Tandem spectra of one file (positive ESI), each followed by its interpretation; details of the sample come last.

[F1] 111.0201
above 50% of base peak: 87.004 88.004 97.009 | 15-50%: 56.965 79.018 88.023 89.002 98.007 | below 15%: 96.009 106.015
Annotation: No formula scored well. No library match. Observed at 13.7 min.

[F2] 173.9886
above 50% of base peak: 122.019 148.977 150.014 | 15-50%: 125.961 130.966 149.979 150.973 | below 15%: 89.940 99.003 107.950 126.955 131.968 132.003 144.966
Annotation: Reads as inorganic or metal-containing ion. Observed at 6.9 min.

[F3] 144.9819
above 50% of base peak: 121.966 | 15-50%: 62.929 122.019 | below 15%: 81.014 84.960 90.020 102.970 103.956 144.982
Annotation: Reads as inorganic or metal-containing ion. Observed at 6.3 min.

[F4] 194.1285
above 50% of base peak: 194.129 [C10H16N3O+ (precursor)] | 15-50%: 59.061 [C2H7N2+] 89.060 95.060 [C5H7N2+ (C5H9NO lost)] 135.091 [C8H11N2+ (C2H5NO lost)] 152.081 [C7H10N3O+ (C3H6 lost)] 152.118 [C8H14N3+ (C2H2O lost)] | below 15%: 70.065 [C4H8N+] 111.092 [C6H11N2+ (C4H5NO lost)] 136.087 [C7H10N3+ (C3H6O lost)] 151.098 152.093 153.102 [C8H13N2O+ (C2H3N lost)] 153.113
Annotation: Ion C10H16N3O+, likely [M+H]+ of C10H15N3O; structure open. This scan alone may not settle the call. Observed at 12.7 min.

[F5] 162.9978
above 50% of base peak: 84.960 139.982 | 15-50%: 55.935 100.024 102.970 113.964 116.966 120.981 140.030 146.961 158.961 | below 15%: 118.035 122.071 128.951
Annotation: Reads as inorganic or metal-containing ion. Observed at 6.2 min.

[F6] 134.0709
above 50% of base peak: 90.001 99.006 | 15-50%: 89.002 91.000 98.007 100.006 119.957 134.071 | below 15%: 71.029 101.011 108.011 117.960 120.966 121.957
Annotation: Ion formula C7H8N3+; adduct and structure open. This scan alone may not settle the call. Much of the strong signal is not assigned to this ion. Observed at 8.5 min.

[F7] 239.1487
above 50% of base peak: 89.060 [C4H9O2+ (piece *CCOCCO)] | 15-50%: 90.977 133.086 [C6H13O3+ (piece *CCOCCOCCO)] | below 15%: 73.029 [C3H5O2+] 108.874 195.123 [C8H19O5+ (C2H4O lost)] 199.028
Annotation: [M+H]+ of C10H22O6, probably pentaethylene glycol, OCCOCCOCCOCCOCCO. Class: Organooxygen compounds. Observed at 10.5 min.
Ranked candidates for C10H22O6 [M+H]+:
0.88 pentaethylene glycol, OCCOCCOCCOCCOCCO
0.12 not listed

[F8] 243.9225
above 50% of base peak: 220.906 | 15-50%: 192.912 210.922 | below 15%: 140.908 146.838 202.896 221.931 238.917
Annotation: Reads as inorganic or metal-containing ion. Observed at 13.9 min.

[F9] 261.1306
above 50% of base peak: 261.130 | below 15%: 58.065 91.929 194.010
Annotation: Ion formula probably C10H22NaO6+. Another ion of the same compound would help confirm this. Observed at 10.6 min.

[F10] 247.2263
above 50% of base peak: 57.070 [C4H9+] 89.060 124.087 | 15-50%: 71.086 [C5H11+] 85.101 [C6H13+] 107.070 [C4H11O3+] | below 15%: 77.110 93.086 119.967 177.967 201.945 224.958
Annotation: Ion formula C14H31O3+; adduct and structure open. Class: Organooxygen compounds. Observed at 7.6 min.

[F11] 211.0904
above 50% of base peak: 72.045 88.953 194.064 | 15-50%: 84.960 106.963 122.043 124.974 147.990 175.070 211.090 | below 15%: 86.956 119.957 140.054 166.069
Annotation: Mass differences fit NH3 to 194.064, 2 H2O to 175.070, CH3NO to 166.069. No formula scored well. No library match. Observed at 12.9 min.

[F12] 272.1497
above 50% of base peak: 230.140 [C12H16N5+ (C2H2O lost)] 272.150 [C14H18N5O+ (precursor)] | 15-50%: 231.124 [C12H15N4O+ (C2H3N lost)] 254.248 | below 15%: 107.005 124.087 [C6H10N3+] 148.087 [C8H10N3+] 165.202 175.981 180.930 189.867 196.111 249.759
Annotation: Ion formula probably C14H18N5O+. Another ion of the same compound would help confirm this. Observed at 12.7 min.

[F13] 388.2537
above 50% of base peak: 89.060 [C4H9O2+ (piece *CCOCCO)] 133.086 [C6H13O3+ (piece *CCOCCOCCO)] | 15-50%: 177.112 [C8H17O4+ (piece *CCOCCOCCOCCO)] 184.889 371.228 [C16H35O9+ (NH3 lost)] | below 15%: 64.978 252.876
Annotation: [M+NH4]+ of C16H34O9, probably Octaethylene glycol, OCCOCCOCCOCCOCCOCCOCCOCCO. Class: Organooxygen compounds. This scan alone may not settle the call. Observed at 12.8 min.
Ranked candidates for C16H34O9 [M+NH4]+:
0.85 Octaethylene glycol, OCCOCCOCCOCCOCCOCCOCCOCCO
0.15 not listed

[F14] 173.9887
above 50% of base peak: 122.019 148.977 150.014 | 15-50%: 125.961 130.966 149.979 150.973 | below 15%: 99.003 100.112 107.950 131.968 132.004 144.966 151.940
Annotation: Reads as inorganic or metal-containing ion. Observed at 7.6 min.

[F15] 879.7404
above 50% of base peak: 879.741 [C55H100NaO6+ (precursor)] | 15-50%: 67.055 [C5H7+] 81.070 [C6H9+] 95.085 [C7H11+] | below 15%: 69.070 [C5H9+] 71.086 [C5H11+] 83.086 [C6H11+] 97.101 [C7H13+] 109.101 [C8H13+] 121.867 123.116 [C9H15+] 166.132 417.760 597.495
Annotation: Ion C55H100NaO6+, likely [M+Na]+ of C55H100O6; structure open. Class: Glycerolipids. Observed at 11.7 min.

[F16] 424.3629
above 50% of base peak: 89.060 | 15-50%: 57.070 [C4H9+] 71.086 [C5H11+] 85.101 [C6H13+] 90.977 133.086 239.149 [C10H23O6+] 407.337 [C22H47O6+ (NH3 lost)] | below 15%: 177.112 220.935 288.921
Annotation: [M+NH4]+ of C22H46O6; a weak lead is Laureth-5, CCCCCCCCCCCCOCCOCCOCCOCCOCCO or something close to it. Class: Organooxygen compounds. Observed at 8.4 min.
Ranked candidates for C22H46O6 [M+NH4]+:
0.67 Laureth-5, CCCCCCCCCCCCOCCOCCOCCOCCOCCO
0.07 CCCCCC(C)CCCCCOCCOCCOCCOCCOCCO
0.06 CCCCCCCCC(C)CCOCCOCCOCCOCCOCCO
0.03 CCCCCCC(C)CCCCOCCOCCOCCOCCOCCO
0.17 not listed

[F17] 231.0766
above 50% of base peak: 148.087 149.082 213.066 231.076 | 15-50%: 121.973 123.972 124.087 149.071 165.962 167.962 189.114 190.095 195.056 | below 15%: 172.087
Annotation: Mass differences fit H2O to 213.066, 2 H2O to 195.056. Formula candidates: C10H16O4P+, score 0.67. The first would be C10H15O4P as [M+H]+. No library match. Observed at 12.8 min.

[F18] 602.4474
above 50% of base peak: 89.060 [C4H9O2+] | 15-50%: 71.086 [C5H11+] 133.086 [C6H13O3+] | below 15%: 57.070 [C4H9+] 62.944 73.065 [C4H9O+] 85.101 [C6H13+] 95.900 123.017 175.929 177.113 [C8H17O4+] 512.783
Annotation: [M+NH4]+ of C29H60O11; best candidate, uncertain: CCCCCCCCCOCCOCCOCCOCCOCCOCCOCCOCCOCCOCCO. Class: Organooxygen compounds. Observed at 7.2 min.
Ranked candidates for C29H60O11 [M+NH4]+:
0.58 CCCCCCCCCOCCOCCOCCOCCOCCOCCOCCOCCOCCOCCO
0.42 not listed

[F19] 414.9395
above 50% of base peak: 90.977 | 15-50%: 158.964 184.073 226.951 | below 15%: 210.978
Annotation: Reads as inorganic or metal-containing ion. Observed at 12.8 min.

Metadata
Mass spectrometer: Q Exactive
Method: Luna 1.6 um C18 PS
Run type: blank
Project: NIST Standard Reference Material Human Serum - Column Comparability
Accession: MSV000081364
